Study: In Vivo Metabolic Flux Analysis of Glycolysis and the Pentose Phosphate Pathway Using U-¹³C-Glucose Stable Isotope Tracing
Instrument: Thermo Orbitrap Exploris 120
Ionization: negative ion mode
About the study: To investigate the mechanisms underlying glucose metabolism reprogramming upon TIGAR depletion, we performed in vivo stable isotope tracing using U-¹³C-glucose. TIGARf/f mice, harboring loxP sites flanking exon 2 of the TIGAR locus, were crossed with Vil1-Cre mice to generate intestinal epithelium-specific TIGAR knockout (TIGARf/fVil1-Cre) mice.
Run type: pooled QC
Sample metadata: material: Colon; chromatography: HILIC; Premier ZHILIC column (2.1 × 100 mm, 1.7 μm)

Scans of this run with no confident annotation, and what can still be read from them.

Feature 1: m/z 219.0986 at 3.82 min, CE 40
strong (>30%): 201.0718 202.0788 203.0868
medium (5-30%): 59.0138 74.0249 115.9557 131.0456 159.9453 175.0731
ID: Best ion formula, uncertain: C8H15N2O5-. This ion alone may not settle the call. Some main peaks are unassigned, so the spectrum may be mixed.

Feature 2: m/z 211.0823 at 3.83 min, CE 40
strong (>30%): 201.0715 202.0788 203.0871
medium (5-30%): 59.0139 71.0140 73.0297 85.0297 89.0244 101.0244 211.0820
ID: Best ion formula, uncertain: C7H15O7-. Some main peaks are unassigned, so the spectrum may be mixed.

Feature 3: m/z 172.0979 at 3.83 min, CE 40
strong (>30%): 67.2891 74.0252 [C2H4NO2- (C6H10O lost)]
ID: Best ion formula, uncertain: C8H14NO3-. This ion alone may not settle the call. (p = 0.89)

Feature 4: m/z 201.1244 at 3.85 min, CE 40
strong (>30%): 59.0138 [C2H3O2- (C7H14N2O lost)]
weak (<5%): 157.0358
ID: C9H17N2O3-; most likely C9H18N2O3 as [M-H]-. No structure assigned. (p = 0.85) The spectrum may be mixed.
Candidates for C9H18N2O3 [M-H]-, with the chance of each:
- CC(=O)NCCCCCN(O)C(C)=O (in silico), p=0.12
- N-[2-[acetyl(2-hydroxyethyl)amino]ethyl]-N-methylacetamide, CC(=O)N(C)CCN(CCO)C(C)=O, p=0.05
- other, p=0.83

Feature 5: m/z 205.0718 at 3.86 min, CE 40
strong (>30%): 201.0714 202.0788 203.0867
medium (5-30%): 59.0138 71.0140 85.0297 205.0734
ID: Mass differences fit C6H10O4 to 59.0138. Low-mass fragments fit 85.0297 C4H5O2-, 71.0140 C3H3O2-, 59.0138 C2H3O2-.

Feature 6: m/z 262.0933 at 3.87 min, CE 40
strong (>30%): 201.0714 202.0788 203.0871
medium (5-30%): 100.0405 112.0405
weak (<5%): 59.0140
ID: Low-mass fragments fit 112.0405 C5H6NO2-, 100.0405 C4H6NO2-.

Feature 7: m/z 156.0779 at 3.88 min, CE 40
strong (>30%): 59.0139 [C2H3O2- (C4H7N3 lost)]
medium (5-30%): 58.0302 [C2H4NO- (C4H6N2O lost)] 114.0673 [C4H8N3O- (C2H2O lost)] 156.0778 [C6H10N3O2- precursor]
weak (<5%): 73.8759 138.9893
ID: C6H10N3O2-; most likely C6H11N3O2 as [M-H]-. No structure assigned. (p = 0.74)

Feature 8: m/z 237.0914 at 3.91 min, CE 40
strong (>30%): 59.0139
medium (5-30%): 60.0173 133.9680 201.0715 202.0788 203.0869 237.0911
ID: Formula candidates: C8H17N2O4S- 0.62; C16H13O2- 0.24. If right, neutral C8H18N2O4S, [M-H]-. Low-mass fragments fit 59.0139 C2H3O2-. The spectrum may be mixed.

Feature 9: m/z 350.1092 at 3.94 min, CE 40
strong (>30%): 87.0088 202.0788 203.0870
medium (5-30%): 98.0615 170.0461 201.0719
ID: Best ion formula, uncertain: C13H20NO10-.

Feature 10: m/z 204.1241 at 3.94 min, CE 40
strong (>30%): 71.0503 [C4H7O- (C5H11NO3 lost)] 102.0562 [C4H8NO2- (C5H10O2 lost)] 201.0712 202.0788 204.1244 [C9H18NO4- precursor]
medium (5-30%): 59.0139 [C2H3O2- (C7H15NO2 lost)] 72.0456 [C3H6NO- (C6H12O3 lost)] 74.0611 [C3H8NO- (C6H10O3 lost)] 99.0454 [C5H7O2- (C4H11NO2 lost)]
weak (<5%): 60.0174 126.0926 [C7H12NO- (C2H6O3 lost)]
ID: The ion is C9H18NO4-. Likely class: Fatty Acyls. (p = 0.99)

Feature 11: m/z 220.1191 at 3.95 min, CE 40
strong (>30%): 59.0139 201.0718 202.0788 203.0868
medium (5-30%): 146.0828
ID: Best ion formula, uncertain: C9H18NO5-. Some main peaks are unassigned, so the spectrum may be mixed.

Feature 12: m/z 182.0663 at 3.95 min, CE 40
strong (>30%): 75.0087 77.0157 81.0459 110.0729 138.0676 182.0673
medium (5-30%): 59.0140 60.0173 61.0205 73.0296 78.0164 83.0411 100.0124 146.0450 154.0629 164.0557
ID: Mass differences fit 2 H2O to 146.0450. Low-mass fragments fit 75.0087 C2H3O3-, 73.0296 C3H5O2-, 59.0140 C2H3O2-.

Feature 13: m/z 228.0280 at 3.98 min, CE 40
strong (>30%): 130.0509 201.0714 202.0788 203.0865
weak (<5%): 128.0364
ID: Mass differences fit H3PO4 to 130.0509. Low-mass fragments fit 130.0509 C5H8NO3-.

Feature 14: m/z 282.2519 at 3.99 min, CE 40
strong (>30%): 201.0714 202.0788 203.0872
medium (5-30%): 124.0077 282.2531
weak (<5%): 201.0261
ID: The ion is C18H33O2-. The selected precursor is its M+1 isotope peak.

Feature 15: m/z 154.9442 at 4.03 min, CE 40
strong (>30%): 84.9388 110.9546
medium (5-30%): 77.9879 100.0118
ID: Likely inorganic or metal-containing ion. (p = 0.65)

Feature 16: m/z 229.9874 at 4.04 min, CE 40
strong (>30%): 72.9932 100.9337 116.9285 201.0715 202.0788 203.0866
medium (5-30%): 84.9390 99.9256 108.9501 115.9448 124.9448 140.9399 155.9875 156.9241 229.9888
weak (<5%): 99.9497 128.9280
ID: Mass differences fit C2H2O3 to 155.9875. Low-mass fragments fit 72.9932 C2HO3-.

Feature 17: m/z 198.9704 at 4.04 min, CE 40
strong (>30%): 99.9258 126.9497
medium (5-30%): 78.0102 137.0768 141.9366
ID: Likely inorganic or metal-containing ion. (p = 0.65)

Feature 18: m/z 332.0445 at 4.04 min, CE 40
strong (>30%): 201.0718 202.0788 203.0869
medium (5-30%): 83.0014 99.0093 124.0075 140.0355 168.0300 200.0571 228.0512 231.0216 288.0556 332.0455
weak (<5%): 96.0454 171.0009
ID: Mass differences fit CO2 to 288.0556. Low-mass fragments fit 140.0355 C6H6NO3-, 99.0093 C4H3O3-.

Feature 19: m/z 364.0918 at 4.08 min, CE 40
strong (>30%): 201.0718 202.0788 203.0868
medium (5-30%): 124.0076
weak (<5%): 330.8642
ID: Formula candidates: C17H13F3N3O3- 0.13.

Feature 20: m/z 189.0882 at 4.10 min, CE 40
strong (>30%): 101.0723 [C4H9N2O- (C3H4O3 lost)] 145.0622 [C5H9N2O3- (C2H4O lost)]
medium (5-30%): 58.0299 [C2H4NO- (C5H9NO3 lost)] 74.0250 [C2H4NO2- (C5H9NO2 lost)] 84.0457 [C4H6NO- (C3H7NO3 lost)] 97.0410 [C4H5N2O- (C3H8O3 lost)] 127.0521 [C5H7N2O2- (C2H6O2 lost)] 189.0890 [C7H13N2O4- precursor]
weak (<5%): 127.0882 [C6H11N2O- (CH2O3 lost)]
ID: [M-H]- of C7H14N2O4; a weak lead is alanyl-threonine, CC(N)C(=O)NC(C(=O)O)C(C)O or something close to it. Likely class: Carboxylic acids and derivatives. (p = 0.67).
Candidates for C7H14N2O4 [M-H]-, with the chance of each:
- alanyl-threonine, CC(N)C(=O)NC(C(=O)O)C(C)O, p=0.67
- other, p=0.33

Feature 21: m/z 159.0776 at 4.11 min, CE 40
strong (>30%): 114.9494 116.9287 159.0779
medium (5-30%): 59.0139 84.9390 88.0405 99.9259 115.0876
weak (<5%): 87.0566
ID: Low-mass fragments fit 115.0876 C5H11N2O-, 88.0405 C3H6NO2-, 59.0139 C2H3O2-. The spectrum may be mixed.

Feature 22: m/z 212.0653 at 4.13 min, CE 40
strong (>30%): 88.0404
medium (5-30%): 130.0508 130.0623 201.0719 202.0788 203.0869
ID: Low-mass fragments fit 130.0508 C5H8NO3-, 88.0404 C3H6NO2-.
